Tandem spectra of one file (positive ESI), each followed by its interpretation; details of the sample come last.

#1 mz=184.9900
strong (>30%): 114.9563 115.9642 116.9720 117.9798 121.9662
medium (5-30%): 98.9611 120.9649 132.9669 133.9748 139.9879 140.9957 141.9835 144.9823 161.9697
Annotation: Likely inorganic or metal-containing ion. Estimated probability 0.80. Observed at 7.4 min.

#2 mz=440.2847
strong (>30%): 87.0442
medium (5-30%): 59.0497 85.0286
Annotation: Candidate ion formulas, none certain: C20H42NO9+ 0.69. Top candidate: [M+NH4]+ of C20H38O9. Under C20H42NO9+: peaks explained: 87.0442 C4H7O2+, 85.0286 C4H5O2+, 59.0497 C3H7O+. Observed at 7.5 min.

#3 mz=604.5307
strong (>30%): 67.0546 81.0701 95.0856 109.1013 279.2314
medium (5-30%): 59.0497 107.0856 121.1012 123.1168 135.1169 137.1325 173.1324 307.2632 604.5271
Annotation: C38H70NO4+; most likely C38H66O4 as [M+NH4]+. No structure assigned. Estimated probability 0.97. Observed at 7.5 min.
Fragment ions: 59.0497 C3H7O+ | 67.0546 C5H7+ | 81.0701 C6H9+ | 95.0856 C7H11+ | 107.0856 C8H11+ | 109.1013 C8H13+ | 123.1168 C9H15+ | 135.1169 C10H15+ | 137.1325 C10H17+ | 173.1324 C13H17+ | 279.2314 C18H31O2+ | 307.2632 C20H35O2+ | 604.5271 C38H70NO4+ (precursor)

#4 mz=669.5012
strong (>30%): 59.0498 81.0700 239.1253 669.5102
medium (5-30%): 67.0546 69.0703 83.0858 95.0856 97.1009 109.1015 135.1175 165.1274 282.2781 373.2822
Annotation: By mass alone: 135.1175 C10H15+, 109.1015 C8H13+, 97.1009 C7H13+, 95.0856 C7H11+, 83.0858 C6H11+, 81.0700 C6H9+, 69.0703 C5H9+, 67.0546 C5H7+, 59.0498 C3H7O+. Candidate ion formulas, none certain: C37H69N2O8+ 0.08. Observed at 7.4 min.

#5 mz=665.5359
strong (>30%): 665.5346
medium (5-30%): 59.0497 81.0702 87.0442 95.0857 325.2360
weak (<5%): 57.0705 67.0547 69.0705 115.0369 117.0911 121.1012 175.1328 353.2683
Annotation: Candidate ion formulas, none certain: C40H73O7+ 0.69. Top candidate: [M+H]+ of C40H72O7. Under C40H73O7+: fragment formulas: 353.2683 C21H37O4+, 325.2360 C19H33O4+, 175.1328 C9H19O3+, 117.0911 C6H13O2+, 95.0857 C7H11+, 87.0442 C4H7O2+, 81.0702 C6H9+, 69.0705 C5H9+, 67.0547 C5H7+, 59.0497 C3H7O+, 57.0705 C4H9+. Observed at 7.4 min.

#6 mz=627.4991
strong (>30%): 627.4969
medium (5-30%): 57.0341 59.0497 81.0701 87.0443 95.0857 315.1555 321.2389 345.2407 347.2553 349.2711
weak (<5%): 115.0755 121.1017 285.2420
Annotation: C38H68NaO5+; most likely C38H68O5 as [M+Na]+. No structure assigned. Estimated probability 0.78. Observed at 7.4 min.
Fragment ions: 57.0341 C3H5O+ | 59.0497 C3H7O+ | 81.0701 C6H9+ | 87.0443 C4H7O2+ | 95.0857 C7H11+ | 115.0755 C6H11O2+ | 285.2420 C17H33O3+ | 315.1555 C17H24NaO4+ | 321.2389 C18H34NaO3+ | 347.2553 C20H36NaO3+ | 349.2711 C20H38NaO3+ | 627.4969 C38H68NaO5+ (precursor)

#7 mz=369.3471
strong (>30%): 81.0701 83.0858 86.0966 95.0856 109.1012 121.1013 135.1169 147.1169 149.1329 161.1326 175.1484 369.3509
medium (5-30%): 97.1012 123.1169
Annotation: By mass alone: 161.1326 C12H17+, 149.1329 C11H17+, 147.1169 C11H15+, 135.1169 C10H15+, 123.1169 C9H15+, 109.1012 C8H13+, 97.1012 C7H13+, 95.0856 C7H11+, 86.0966 C5H12N+, 83.0858 C6H11+, 81.0701 C6H9+. Commonly read as 86.0966 (leucine or isoleucine immonium), though other structures fit. Candidate ion formulas, none certain: C22H45N2O2+ 0.44. Observed at 7.4 min.

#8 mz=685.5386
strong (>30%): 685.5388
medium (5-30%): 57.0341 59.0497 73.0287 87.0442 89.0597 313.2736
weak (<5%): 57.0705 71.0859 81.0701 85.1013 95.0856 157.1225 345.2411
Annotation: By mass alone: 95.0856 C7H11+, 89.0597 C4H9O2+, 87.0442 C4H7O2+, 85.1013 C6H13+, 81.0701 C6H9+, 73.0287 C3H5O2+, 71.0859 C5H11+, 59.0497 C3H7O+, 57.0705 C4H9+, 57.0341 C3H5O+. Commonly read as 89.0597 (polyethylene glycol unit), though other structures fit. Candidate ion formulas, none certain: C43H73O6+ 0.35. Observed at 7.5 min.

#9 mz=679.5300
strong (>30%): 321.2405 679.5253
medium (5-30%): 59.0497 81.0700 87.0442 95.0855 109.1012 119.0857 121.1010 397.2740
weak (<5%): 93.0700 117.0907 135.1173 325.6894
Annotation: Tentative composition C42H72NaO5+. This ion alone may not settle the call. Estimated probability 0.56. Observed at 7.5 min.
Fragment ions: 59.0497 C3H7O+ | 81.0700 C6H9+ | 87.0442 C4H7O2+ | 95.0855 C7H11+ | 109.1012 C8H13+ | 117.0907 C6H13O2+ | 119.0857 C9H11+ | 135.1173 C10H15+ | 679.5253 C42H72NaO5+ (precursor)

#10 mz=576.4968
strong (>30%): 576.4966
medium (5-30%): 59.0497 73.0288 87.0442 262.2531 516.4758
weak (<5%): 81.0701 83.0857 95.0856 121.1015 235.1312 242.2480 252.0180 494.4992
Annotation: C34H67NNaO4+; most likely C34H67NO4 as [M+Na]+. No structure assigned. This ion alone may not settle the call. Estimated probability 0.77. Observed at 7.4 min.
Fragment ions: 59.0497 C3H7O+ | 73.0288 C3H5O2+ | 81.0701 C6H9+ | 83.0857 C6H11+ | 87.0442 C4H7O2+ | 95.0856 C7H11+ | 235.1312 C12H20NaO3+ | 242.2480 C15H32NO+ | 262.2531 C18H32N+ | 516.4758 C32H63NNaO2+ loss of C2H4O2 | 576.4966 C34H67NNaO4+ (precursor)

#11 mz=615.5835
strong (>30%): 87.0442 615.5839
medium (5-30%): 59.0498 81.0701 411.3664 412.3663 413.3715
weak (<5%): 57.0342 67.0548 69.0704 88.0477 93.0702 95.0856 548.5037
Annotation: Tentative composition C38H76N2NaO2+. This ion alone may not settle the call. Estimated probability 0.72. Observed at 7.4 min.
Fragment ions: 57.0342 C3H5O+ | 59.0498 C3H7O+ | 67.0548 C5H7+ | 69.0704 C5H9+ | 81.0701 C6H9+ | 87.0442 C4H7O2+ | 93.0702 C7H9+ | 95.0856 C7H11+ | 615.5839 C38H76N2NaO2+ (precursor)

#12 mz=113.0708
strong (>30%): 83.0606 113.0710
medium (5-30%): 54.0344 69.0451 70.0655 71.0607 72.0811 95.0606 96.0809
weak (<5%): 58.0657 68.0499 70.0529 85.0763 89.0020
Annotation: C5H9N2O+; most likely C5H8N2O as [M+H]+. No structure assigned. Estimated probability 0.77. Observed at 7.4 min.
Fragment ions: 54.0344 C3H4N+ loss of C2H5NO | 69.0451 C3H5N2+ loss of C2H4O | 70.0655 C4H8N+ loss of HNCO | 71.0607 C3H7N2+ loss of C2H2O | 83.0606 C4H7N2+ loss of CH2O | 95.0606 C5H7N2+ loss of H2O | 113.0710 C5H9N2O+ (precursor)

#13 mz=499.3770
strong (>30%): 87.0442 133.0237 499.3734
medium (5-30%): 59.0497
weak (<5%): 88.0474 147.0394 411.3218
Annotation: By mass alone: 87.0442 C4H7O2+, 59.0497 C3H7O+. Observed at 7.5 min.

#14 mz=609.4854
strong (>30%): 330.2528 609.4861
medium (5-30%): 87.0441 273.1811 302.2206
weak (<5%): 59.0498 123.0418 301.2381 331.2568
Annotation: A weak lead: FA 36:5;O2 ethyl ester, C38H66O4, [M+Na]+. This ion alone may not settle the call. Estimated probability 0.66. Observed at 7.5 min.
Fragment ions: 59.0498 C3H7O+ | 87.0441 C4H7O2+ | 123.0418 C5H8NaO2+ | 273.1811 C16H26NaO2+ | 609.4861 C38H66NaO4+ (precursor)

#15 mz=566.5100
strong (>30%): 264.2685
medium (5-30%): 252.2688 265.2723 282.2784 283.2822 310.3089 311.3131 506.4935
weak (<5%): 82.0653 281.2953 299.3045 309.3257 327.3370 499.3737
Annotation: Likely the lipid Cer 35:2;O3 (C35H67NO4, [M+H]+). Estimated probability 0.89. Observed at 7.5 min.
Fragment ions: 252.2688 C17H34N+ | 264.2685 C18H34N+ | 282.2784 C18H36NO+ | 310.3089 C20H40NO+ | 506.4935 C33H64NO2+ loss of C2H4O2

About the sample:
Species: Homo sapiens
Instrument: Q Exactive
Study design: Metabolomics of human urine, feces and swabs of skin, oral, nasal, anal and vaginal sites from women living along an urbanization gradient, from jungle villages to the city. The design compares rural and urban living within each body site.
Clinical group: healthy
Material: feces
Extract: ethanol-water (9:1)
Method: C18 positive ESI, Q Exactive
Project: Amerindians UrbanizationGradient
Repository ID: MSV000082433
